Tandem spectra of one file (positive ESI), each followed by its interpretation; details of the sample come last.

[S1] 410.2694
over 60%: 121.0280 [C7H5O2+] 410.2707 [C26H36NO3+ (precursor)]
25 to 60%: 180.0651 [C9H10NO3+] 365.1762
5 to 25%: 86.0226 164.0737 311.1196 342.2044 366.1747 367.1930 380.2007 408.1672
up to 5%: 122.0320 222.0698 248.1266 293.0772 297.1226 307.1088 309.1087 310.0305 341.0343 359.1261 365.1413 382.7302 391.6870 402.0735 404.0826 407.6553
Which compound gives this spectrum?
Best ion formula, uncertain: C26H36NO3+. A better scan would help confirm this. (p = 0.79). Retention 8.8 min.

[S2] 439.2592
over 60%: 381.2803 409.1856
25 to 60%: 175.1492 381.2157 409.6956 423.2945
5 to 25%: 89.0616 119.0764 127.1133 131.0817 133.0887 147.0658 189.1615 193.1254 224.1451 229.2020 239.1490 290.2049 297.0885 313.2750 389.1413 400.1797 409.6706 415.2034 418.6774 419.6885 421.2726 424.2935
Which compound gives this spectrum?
Small ions: 131.0817 C5H11N2O2+. No confident formula. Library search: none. Retention 8.9 min.

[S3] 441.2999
over 60%: 381.2789 [C26H37O2+ (loss of C2H4O2)] 423.2899 [C28H39O3+ (loss of H2O)]
25 to 60%: 175.1495
5 to 25%: 119.0863 [C9H11+] 147.1183 187.1474 189.1655 201.1656 363.2710 382.2787 395.2950 [C27H39O2+ (loss of CH2O2)] 403.1876 424.2904 441.3015 [C28H41O4+ (precursor)]
up to 5%: 105.0728 133.1010 [C10H13+] 167.1059 171.1168 173.1323 177.1615 185.1319 188.1514 189.0856 193.1230 207.1369 213.1627 215.1797
Best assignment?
Best ion formula, uncertain: C28H41O4+. The call may need more than this one scan. (p = 0.57). Retention 8.9 min.

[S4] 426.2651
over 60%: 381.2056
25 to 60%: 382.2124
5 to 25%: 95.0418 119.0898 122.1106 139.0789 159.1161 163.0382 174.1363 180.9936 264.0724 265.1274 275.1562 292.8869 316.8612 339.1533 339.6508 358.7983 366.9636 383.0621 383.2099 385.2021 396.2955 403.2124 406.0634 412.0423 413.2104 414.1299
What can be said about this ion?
Best ion formula, uncertain: C26H36NO4+. A better scan would help confirm this. Retention 8.9 min.

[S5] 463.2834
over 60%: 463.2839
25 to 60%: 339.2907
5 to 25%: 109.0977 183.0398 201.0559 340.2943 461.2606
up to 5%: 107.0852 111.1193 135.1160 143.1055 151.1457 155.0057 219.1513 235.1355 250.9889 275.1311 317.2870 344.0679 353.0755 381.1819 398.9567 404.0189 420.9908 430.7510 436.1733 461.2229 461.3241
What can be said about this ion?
The ion is C28H40NaO4+. This ion alone may not settle the call. Retention 8.9 min.

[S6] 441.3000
over 60%: 381.2794 [C26H37O2+ (loss of C2H4O2)] 423.2904 [C28H39O3+ (loss of H2O)]
5 to 25%: 173.1302 175.1484 [C13H19+] 187.1489 [C14H19+] 189.1654 382.2808 403.1917 424.2943 425.3008 441.3008 [C28H41O4+ (precursor)]
up to 5%: 121.0993 131.0858 147.1174 [C11H15+] 159.1163 161.1321 171.1139 175.1118 176.1517 201.1731 205.1221 363.2641 383.2828 395.2952 [C27H39O2+ (loss of CH2O2)] 405.2790 [C28H37O2+ (loss of 2 H2O)]
What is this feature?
Ion C28H41O4+, likely [M+H]+ of C28H40O4; structure open. (p = 0.74). Retention 8.9 min.

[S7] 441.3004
over 60%: 381.2808 [C26H37O2+ (loss of C2H4O2)] 423.2905 [C28H39O3+ (loss of H2O)]
5 to 25%: 173.1331 [C13H17+] 175.1486 [C13H19+] 187.1479 [C14H19+] 189.1644 [C14H21+] 201.1628 205.1204 382.2854 395.2908 403.1862 424.2918 441.2983 [C28H41O4+ (precursor)]
up to 5%: 131.0869 159.1177 160.1248 176.1500 185.1336 205.1941 241.1984 313.2768 363.2687 379.0932 381.2063 383.2864 396.2924 424.2415
What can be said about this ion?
Ion C28H41O4+, likely [M+H]+ of C28H40O4; structure open. (p = 0.73). Retention 8.9 min.

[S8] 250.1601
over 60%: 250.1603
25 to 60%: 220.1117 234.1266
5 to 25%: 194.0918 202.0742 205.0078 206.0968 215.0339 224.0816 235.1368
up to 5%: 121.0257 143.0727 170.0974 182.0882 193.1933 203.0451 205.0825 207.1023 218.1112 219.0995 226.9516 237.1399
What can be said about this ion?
Best ion formula, uncertain: C18H20N+. Retention 9.0 min.

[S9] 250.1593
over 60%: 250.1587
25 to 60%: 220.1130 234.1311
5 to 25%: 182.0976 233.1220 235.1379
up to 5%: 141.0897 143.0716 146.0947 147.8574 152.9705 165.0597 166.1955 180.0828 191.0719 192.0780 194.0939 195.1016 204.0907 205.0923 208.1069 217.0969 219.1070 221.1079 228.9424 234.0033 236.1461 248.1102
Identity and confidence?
The ion is C18H20N+. A better scan would help confirm this. Retention 9.0 min.

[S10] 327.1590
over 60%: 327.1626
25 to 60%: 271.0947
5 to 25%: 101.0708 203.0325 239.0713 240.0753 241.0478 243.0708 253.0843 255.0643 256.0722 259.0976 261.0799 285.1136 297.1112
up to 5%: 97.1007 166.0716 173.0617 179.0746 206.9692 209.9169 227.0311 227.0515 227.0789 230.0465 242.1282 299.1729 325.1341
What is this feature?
Neutral losses: C5H8 to 259.0976. Small ions: 101.0708 C4H9N2O+, 97.1007 C7H13+. No confident formula. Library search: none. Retention 9.0 min.

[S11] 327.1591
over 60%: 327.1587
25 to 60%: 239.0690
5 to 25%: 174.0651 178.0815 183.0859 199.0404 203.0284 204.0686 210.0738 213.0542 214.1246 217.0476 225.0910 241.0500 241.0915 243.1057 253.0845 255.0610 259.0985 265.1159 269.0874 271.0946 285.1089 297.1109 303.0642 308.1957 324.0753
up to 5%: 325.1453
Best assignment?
Ion C20H23O4+, likely [M+H]+ of C20H22O4; structure open. Retention 9.1 min.

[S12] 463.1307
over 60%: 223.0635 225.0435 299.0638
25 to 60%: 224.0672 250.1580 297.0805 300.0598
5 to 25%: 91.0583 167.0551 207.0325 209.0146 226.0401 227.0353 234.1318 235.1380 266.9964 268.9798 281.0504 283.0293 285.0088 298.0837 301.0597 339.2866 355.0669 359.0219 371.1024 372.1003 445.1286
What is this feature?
No confident formula. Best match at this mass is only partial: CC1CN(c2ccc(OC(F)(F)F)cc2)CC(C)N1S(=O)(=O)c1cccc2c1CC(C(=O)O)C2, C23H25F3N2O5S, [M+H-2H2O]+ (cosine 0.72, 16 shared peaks). Retention 9.1 min.

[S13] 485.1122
over 60%: 485.1131 [C23H21F3N2NaO3S+ (precursor)]
5 to 25%: 223.0621 225.0485 226.0461 227.0439 299.0664 300.0712 301.0626 373.1019
up to 5%: 169.0540 170.0480 207.0327 [C11H5FN2Na+] 209.0332 210.0154 224.0641 228.0357 229.0829 272.2152 281.0502 287.0096 288.0250 297.0862 298.0876 302.0710 371.0995 374.1008 447.1193 465.1196
Identity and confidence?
Best ion formula, uncertain: C23H21F3N2NaO3S+. This ion alone may not settle the call. (p = 0.81). Retention 9.1 min.

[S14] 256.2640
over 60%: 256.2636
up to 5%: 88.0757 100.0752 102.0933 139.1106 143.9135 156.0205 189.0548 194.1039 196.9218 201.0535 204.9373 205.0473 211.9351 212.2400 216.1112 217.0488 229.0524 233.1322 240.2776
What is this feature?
Ion C16H34NO+, likely [M+H]+ of C16H33NO; structure open. Retention 9.1 min.

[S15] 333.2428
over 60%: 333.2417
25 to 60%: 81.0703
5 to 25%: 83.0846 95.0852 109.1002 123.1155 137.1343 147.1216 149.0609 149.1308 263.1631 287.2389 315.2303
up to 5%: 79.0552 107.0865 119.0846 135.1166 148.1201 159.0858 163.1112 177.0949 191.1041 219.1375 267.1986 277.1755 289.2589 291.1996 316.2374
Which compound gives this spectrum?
The ion is C21H33O3+. A better scan would help confirm this. Retention 9.1 min.

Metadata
Species: Citrus sinensis
Mass spectrometer: maXis 4G
Preparation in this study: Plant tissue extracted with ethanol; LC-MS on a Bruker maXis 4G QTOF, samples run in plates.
Material: Roots
Genotype: rootstock: Swingle
Health: Sick
Hlb disease rating: 4
Strain: Valencia
Title: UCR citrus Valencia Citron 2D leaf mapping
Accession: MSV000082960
